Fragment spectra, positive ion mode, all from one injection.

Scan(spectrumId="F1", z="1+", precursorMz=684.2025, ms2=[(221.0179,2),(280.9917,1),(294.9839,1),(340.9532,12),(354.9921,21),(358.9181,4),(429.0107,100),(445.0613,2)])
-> Likely siloxane background ion. This scan alone may not settle the call. It comes off at 21.8 min.

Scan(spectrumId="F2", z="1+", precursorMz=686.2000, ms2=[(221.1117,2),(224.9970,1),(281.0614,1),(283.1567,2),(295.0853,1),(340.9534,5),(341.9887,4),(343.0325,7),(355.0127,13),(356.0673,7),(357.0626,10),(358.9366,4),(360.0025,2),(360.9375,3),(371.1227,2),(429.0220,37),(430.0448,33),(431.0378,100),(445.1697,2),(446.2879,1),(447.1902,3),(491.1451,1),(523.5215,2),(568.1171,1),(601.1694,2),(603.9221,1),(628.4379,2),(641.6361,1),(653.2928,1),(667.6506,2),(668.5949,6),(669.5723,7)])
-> Likely siloxane background ion. This scan alone may not settle the call. It comes off at 21.8 min.

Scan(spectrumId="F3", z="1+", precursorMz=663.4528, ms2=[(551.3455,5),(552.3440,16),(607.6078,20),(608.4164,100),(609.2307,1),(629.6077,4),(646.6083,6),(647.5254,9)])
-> Ion formula C42H64O4P+; adduct and structure open. This scan alone may not settle the call. It comes off at 21.8 min.

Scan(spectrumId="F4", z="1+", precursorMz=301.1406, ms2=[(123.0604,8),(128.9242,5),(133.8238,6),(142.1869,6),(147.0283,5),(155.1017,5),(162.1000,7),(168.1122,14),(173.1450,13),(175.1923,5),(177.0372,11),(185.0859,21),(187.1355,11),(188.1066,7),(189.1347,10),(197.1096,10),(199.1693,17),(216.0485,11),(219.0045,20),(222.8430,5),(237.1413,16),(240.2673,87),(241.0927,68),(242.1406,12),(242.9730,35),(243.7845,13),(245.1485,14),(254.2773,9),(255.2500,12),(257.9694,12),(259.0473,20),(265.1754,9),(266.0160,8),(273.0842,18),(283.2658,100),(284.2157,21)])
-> Ion formula C16H22NaO4+; adduct and structure open. Another ion of the same compound would help confirm this. Some main peaks are unassigned, so the spectrum may be mixed. It comes off at 22.1 min.

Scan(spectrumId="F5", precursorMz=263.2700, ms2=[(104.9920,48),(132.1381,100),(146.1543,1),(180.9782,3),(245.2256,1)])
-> Best ion formula, uncertain: C14H35N2O2+. This scan alone may not settle the call. It comes off at 22.4 min.
Peak formulas, by exact mass: 132.1381 C7H18NO+

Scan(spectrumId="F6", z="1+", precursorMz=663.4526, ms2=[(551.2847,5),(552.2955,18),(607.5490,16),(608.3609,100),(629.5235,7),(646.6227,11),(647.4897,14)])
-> Ion formula C42H64O4P+; adduct and structure open. This scan alone may not settle the call. Some main peaks are unassigned, so the spectrum may be mixed. It comes off at 22.5 min.

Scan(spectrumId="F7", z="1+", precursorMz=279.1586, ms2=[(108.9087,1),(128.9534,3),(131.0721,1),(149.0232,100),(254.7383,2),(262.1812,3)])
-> Likely formula C16H22O4 ([M+H]+, ion C16H23O4+). Class: Benzene and substituted derivatives. It comes off at 22.6 min.
Possible structures for C16H22O4 [M+H]+ (probability): Dibutyl phthalate, CCCCOC(=O)c1ccccc1C(=O)OCCCC, p=0.30 | Diisobutyl phthalate, CC(C)COC(=O)c1ccccc1C(=O)OCC(C)C, p=0.11 | MEHP, CCCCC(CC)COC(=O)c1ccccc1C(=O)O, p=0.07 | Octyl hydrogen phthalate, CCCCCCCCOC(=O)c1ccccc1C(=O)O, p=0.05 | something else, p=0.47
Peak formulas, by exact mass: 149.0232 C8H5O3+

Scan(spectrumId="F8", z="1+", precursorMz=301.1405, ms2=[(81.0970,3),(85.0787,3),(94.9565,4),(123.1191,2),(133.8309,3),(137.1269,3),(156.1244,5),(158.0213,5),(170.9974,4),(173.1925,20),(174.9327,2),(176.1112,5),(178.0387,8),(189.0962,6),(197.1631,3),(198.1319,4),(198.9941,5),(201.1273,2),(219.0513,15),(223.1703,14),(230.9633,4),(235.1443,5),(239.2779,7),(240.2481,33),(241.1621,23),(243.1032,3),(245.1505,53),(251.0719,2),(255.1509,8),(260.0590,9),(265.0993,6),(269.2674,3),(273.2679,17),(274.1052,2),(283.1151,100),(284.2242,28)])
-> Best ion formula, uncertain: C16H22NaO4+. Some main peaks are unassigned, so the spectrum may be mixed. It comes off at 22.7 min.

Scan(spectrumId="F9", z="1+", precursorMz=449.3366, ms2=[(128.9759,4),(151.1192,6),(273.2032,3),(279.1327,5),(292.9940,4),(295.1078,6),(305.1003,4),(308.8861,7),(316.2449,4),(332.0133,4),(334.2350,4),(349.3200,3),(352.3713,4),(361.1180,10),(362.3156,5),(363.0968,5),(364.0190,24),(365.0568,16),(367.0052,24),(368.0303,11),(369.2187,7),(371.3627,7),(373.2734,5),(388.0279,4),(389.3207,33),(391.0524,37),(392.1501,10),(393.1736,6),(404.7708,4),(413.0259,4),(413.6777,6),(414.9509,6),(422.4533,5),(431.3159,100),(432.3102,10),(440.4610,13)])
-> Best ion formula, uncertain: C26H45N2O4+. Some main peaks are unassigned, so the spectrum may be mixed. It comes off at 22.7 min.

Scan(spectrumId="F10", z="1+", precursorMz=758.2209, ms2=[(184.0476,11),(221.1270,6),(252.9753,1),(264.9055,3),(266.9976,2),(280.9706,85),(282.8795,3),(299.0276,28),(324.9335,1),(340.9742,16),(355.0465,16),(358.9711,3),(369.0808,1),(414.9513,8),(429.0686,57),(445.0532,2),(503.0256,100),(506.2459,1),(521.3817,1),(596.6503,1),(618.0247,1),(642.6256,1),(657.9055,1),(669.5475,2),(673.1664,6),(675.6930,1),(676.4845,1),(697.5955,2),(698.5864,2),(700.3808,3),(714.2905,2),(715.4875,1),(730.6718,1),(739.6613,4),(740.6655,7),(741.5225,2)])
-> Likely siloxane background ion. This scan alone may not settle the call. It comes off at 22.8 min.

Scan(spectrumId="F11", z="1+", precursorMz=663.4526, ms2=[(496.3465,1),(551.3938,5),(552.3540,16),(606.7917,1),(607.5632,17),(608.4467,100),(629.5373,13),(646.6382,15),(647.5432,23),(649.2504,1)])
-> Ion formula C42H64O4P+; adduct and structure open. This scan alone may not settle the call. Some main peaks are unassigned, so the spectrum may be mixed. It comes off at 23.0 min.

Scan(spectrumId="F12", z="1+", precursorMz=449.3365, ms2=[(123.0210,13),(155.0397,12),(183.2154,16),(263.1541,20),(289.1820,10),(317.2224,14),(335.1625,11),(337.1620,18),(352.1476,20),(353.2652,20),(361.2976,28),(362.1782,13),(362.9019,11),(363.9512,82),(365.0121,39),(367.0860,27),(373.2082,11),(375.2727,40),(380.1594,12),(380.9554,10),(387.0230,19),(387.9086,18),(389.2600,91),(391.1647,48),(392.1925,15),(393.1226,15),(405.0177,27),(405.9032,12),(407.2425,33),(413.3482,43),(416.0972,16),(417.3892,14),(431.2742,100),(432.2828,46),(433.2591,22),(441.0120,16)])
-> Best ion formula, uncertain: C26H45N2O4+. This scan alone may not settle the call. Some main peaks are unassigned, so the spectrum may be mixed. It comes off at 23.0 min.

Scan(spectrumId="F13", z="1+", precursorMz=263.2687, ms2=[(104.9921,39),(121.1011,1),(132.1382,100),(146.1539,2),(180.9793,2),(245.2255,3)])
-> Best ion formula, uncertain: C14H35N2O2+. This scan alone may not settle the call. It comes off at 23.0 min.
Peak formulas, by exact mass: 132.1382 C7H18NO+

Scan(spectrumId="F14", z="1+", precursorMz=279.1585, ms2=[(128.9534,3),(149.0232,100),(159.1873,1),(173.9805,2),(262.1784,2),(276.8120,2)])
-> Likely formula C16H22O4 ([M+H]+, ion C16H23O4+). Class: Benzene and substituted derivatives. It comes off at 23.2 min.
Possible structures for C16H22O4 [M+H]+ (probability): Dibutyl phthalate, CCCCOC(=O)c1ccccc1C(=O)OCCCC, p=0.30 | Diisobutyl phthalate, CC(C)COC(=O)c1ccccc1C(=O)OCC(C)C, p=0.11 | MEHP, CCCCC(CC)COC(=O)c1ccccc1C(=O)O, p=0.07 | Octyl hydrogen phthalate, CCCCCCCCOC(=O)c1ccccc1C(=O)O, p=0.05 | something else, p=0.47
Peak formulas, by exact mass: 149.0232 C8H5O3+

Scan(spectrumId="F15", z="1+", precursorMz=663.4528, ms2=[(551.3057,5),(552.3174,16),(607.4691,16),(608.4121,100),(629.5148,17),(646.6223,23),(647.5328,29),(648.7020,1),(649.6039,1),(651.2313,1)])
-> Ion formula C42H64O4P+; adduct and structure open. This scan alone may not settle the call. It comes off at 23.4 min.

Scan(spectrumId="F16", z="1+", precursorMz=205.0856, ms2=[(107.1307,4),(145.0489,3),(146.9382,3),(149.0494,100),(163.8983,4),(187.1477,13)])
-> Best ion formula, uncertain: C12H13O3+. This scan alone may not settle the call. Some main peaks are unassigned, so the spectrum may be mixed. It comes off at 23.4 min.

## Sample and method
Instrument: LTQ Velos ETD
Method: LC-MS/MS lipidomics positive mode
Run type: blank
Study: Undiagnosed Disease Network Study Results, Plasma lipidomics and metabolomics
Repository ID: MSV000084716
